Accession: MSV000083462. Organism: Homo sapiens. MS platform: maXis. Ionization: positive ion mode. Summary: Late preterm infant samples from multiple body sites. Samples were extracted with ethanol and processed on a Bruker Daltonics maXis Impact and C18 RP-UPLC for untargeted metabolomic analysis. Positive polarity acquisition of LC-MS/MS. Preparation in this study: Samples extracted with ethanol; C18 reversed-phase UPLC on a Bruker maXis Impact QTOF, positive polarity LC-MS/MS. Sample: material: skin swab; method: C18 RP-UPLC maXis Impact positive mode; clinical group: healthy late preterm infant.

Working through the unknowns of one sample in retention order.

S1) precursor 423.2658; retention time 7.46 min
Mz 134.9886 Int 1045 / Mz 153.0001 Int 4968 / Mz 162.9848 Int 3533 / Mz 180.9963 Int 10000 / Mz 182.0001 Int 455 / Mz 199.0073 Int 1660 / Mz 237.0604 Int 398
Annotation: Formula candidates: C23H39N2O3S+ (91% of fragment height). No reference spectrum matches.

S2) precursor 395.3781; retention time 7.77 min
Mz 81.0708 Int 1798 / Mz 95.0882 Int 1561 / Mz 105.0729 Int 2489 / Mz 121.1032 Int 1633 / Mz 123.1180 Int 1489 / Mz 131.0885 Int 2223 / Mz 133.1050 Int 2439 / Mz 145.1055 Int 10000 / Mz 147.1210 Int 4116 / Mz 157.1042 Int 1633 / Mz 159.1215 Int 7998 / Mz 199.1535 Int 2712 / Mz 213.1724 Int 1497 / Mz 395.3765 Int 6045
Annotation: Small ions: 123.1180 C9H15+, 81.0708 C6H9+. No formula scored well. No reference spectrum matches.

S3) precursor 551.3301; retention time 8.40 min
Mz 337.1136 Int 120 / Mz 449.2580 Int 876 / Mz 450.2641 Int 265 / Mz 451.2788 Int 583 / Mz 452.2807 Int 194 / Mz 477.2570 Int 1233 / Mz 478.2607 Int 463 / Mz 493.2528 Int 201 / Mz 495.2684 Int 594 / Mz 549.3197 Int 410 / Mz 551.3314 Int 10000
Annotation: Losses from the precursor: C4H8 to 495.2684. Ion formula probably C33H44FN2O4+. A better scan would help confirm this.
Candidates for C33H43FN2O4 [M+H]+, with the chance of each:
  Cc1nc2c(cc(C3CCC(C)(C)CC3)n2C)c(-c2cc(F)c3c(c2C)CCCO3)c1C(OC(C)(C)C)C(=O)O 0.27
  other 0.73

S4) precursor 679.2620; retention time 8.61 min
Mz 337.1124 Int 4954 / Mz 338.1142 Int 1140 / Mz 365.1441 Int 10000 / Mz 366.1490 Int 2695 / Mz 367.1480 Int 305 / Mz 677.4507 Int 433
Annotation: Formula candidates: C33H43O15+ (84% of fragment height). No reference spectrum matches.

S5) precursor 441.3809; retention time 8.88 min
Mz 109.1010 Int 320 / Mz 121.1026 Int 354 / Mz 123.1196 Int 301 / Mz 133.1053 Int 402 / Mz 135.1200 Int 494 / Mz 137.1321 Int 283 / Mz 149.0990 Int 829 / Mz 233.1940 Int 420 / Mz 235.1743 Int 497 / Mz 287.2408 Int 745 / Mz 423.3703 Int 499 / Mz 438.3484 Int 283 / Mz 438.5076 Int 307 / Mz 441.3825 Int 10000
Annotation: Losses from the precursor: H2O to 423.3703. Small ions: 121.1026 C9H13+. No formula scored well. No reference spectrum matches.

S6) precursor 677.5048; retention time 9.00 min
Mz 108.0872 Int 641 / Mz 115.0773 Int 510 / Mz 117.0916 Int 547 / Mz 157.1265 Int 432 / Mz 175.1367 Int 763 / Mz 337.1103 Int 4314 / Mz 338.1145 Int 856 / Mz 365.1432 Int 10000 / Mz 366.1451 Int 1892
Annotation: Tentatively CC(C)CCCCCCCCCCCC(=O)OC(CCCCCCCCCCCC(C)C)CC(=O)NCC(=O)NC(CO)C(=O)O or a related isomer (C37H70N2O7, [M+Na]+). A better scan would help confirm this.
Candidates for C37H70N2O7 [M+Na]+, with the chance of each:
  CC(C)CCCCCCCCCCCC(=O)OC(CCCCCCCCCCCC(C)C)CC(=O)NCC(=O)NC(CO)C(=O)O 0.51
  other 0.49

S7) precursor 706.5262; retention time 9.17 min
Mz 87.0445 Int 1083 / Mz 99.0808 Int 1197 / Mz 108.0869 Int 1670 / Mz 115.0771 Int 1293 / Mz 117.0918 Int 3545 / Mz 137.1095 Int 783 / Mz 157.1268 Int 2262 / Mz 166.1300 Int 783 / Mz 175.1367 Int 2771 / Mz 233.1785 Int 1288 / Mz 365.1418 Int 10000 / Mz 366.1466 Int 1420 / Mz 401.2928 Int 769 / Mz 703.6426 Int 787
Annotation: Ion formula probably C41H73NO6P+. Another ion of the same compound would help confirm this.

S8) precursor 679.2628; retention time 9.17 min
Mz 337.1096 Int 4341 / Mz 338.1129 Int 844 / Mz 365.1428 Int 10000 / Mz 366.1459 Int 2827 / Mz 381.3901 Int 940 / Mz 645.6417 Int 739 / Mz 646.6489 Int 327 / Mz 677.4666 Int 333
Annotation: Formula candidates: C33H43O15+ (65% of fragment height). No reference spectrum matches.

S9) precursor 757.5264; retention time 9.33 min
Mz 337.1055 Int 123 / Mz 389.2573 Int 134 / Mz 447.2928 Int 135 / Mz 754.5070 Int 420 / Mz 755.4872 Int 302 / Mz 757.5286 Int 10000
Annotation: Ion formula probably C42H75N2NaO6P+. Another ion of the same compound would help confirm this.

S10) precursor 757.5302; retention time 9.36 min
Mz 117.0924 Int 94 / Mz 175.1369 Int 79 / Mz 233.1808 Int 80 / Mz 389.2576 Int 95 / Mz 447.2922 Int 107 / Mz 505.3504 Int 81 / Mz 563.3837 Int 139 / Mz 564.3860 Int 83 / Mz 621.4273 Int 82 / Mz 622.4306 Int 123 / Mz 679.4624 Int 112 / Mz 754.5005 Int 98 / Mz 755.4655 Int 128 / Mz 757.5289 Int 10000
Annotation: Ion formula probably C42H75N2NaO6P+. Another ion of the same compound would help confirm this.

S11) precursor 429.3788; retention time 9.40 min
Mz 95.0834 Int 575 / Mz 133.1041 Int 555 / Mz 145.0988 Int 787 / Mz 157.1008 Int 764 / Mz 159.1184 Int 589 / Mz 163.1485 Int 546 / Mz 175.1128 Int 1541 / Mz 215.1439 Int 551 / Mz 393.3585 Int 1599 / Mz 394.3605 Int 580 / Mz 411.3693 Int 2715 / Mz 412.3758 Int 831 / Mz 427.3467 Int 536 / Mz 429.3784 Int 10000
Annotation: Losses from the precursor: H2O to 411.3693, 2 H2O to 393.3585. Formula candidates: C23H49N4O3+ (74% of fragment height). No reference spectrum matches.

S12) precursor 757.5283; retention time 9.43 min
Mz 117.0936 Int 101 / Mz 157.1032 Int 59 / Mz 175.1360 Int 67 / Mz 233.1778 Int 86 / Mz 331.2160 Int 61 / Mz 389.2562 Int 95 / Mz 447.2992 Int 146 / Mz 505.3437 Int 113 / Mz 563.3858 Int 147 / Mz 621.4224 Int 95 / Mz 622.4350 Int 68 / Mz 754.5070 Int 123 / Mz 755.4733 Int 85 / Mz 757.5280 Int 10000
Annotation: Ion formula probably C42H75N2NaO6P+. Another ion of the same compound would help confirm this.

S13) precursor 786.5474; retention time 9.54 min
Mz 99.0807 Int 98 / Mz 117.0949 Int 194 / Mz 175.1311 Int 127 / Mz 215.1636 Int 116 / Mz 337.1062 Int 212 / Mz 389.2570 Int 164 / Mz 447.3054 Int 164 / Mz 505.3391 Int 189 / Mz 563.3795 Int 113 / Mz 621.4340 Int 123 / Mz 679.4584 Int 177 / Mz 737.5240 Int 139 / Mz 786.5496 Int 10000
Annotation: Ion formula probably C44H78NNaO7P+. Another ion of the same compound would help confirm this.

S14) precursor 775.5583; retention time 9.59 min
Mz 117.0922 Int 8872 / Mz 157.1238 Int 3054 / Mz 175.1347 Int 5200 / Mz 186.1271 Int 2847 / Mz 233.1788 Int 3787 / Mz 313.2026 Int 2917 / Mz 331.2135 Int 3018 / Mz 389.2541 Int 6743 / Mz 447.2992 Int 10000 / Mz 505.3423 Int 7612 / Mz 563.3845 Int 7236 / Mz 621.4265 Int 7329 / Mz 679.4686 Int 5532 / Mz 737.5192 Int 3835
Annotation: Small ions: 157.1238 C9H17O2+. No formula scored well. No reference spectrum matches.

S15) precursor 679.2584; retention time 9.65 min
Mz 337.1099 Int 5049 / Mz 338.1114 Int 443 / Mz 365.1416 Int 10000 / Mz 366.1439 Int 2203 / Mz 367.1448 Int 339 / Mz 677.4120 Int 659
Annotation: Formula candidates: C33H43O15+ (91% of fragment height). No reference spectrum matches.

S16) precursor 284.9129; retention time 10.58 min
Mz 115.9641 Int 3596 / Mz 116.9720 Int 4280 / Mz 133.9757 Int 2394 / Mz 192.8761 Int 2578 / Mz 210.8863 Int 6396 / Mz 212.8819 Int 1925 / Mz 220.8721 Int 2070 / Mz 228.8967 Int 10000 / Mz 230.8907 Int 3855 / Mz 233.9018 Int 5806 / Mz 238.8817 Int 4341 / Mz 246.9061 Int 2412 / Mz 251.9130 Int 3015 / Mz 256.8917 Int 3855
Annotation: Likely inorganic or metal-containing ion.

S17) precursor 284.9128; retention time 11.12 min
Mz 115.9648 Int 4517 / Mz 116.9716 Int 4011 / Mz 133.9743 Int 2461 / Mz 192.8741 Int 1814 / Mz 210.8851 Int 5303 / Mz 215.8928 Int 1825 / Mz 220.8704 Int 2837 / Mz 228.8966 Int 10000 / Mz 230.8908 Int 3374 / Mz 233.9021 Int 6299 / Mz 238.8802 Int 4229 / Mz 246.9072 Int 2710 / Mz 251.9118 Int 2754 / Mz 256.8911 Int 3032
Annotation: Likely inorganic or metal-containing ion.

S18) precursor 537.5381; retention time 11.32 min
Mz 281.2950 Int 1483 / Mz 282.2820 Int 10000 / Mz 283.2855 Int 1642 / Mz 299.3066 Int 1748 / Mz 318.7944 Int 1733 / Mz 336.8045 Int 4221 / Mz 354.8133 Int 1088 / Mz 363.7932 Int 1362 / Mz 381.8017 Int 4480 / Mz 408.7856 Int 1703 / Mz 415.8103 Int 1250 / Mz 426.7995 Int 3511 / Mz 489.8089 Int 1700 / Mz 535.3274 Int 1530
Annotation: Tentatively N-[2-(hexadecanoylamino)ethyl]hexadecanamide, CCCCCCCCCCCCCCCC(=O)NCCNC(=O)CCCCCCCCCCCCCCC or a related isomer (C34H68N2O2, [M+H]+). Much of the strong signal is not assigned to this ion.

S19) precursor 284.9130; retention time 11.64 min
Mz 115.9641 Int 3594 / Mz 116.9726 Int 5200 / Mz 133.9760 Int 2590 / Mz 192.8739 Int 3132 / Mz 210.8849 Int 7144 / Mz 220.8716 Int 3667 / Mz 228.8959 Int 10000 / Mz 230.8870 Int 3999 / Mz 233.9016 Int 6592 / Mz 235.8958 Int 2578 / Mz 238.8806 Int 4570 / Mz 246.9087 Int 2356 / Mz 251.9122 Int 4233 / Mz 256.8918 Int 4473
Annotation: Likely inorganic or metal-containing ion.

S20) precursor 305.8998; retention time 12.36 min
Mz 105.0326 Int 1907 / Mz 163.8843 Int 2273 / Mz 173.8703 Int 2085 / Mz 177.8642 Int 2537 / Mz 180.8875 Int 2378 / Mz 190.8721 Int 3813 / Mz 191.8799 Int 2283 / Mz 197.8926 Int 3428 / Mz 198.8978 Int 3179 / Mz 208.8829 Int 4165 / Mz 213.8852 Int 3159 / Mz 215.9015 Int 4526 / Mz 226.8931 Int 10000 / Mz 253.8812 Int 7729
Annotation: Likely inorganic or metal-containing ion.

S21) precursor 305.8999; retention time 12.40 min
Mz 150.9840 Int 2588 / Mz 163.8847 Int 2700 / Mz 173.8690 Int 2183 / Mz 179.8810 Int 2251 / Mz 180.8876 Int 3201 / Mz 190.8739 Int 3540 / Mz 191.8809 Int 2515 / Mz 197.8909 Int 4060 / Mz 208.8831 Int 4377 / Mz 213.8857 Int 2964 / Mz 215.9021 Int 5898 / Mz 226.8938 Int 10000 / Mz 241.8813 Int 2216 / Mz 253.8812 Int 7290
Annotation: Likely inorganic or metal-containing ion.

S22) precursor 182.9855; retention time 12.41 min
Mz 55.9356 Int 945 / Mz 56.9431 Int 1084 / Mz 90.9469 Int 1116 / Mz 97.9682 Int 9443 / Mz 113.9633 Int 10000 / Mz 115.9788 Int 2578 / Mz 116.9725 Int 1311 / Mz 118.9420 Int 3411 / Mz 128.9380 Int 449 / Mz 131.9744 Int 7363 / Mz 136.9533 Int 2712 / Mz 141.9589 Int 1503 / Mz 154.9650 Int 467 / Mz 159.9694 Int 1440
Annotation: Likely inorganic or metal-containing ion.

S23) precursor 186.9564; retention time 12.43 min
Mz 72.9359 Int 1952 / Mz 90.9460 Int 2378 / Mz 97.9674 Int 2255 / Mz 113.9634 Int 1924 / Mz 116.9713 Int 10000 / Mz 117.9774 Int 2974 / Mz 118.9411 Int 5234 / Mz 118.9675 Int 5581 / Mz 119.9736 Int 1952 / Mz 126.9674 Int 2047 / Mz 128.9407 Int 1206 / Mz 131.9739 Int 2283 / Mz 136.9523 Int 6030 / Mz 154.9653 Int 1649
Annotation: Likely inorganic or metal-containing ion.

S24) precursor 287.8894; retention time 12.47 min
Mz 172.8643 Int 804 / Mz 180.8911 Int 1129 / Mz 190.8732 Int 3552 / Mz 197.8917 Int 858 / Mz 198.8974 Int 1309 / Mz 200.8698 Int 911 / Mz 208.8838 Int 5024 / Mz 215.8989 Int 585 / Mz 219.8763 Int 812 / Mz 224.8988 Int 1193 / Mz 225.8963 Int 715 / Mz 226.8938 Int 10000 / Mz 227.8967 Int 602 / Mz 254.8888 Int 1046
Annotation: Likely inorganic or metal-containing ion.
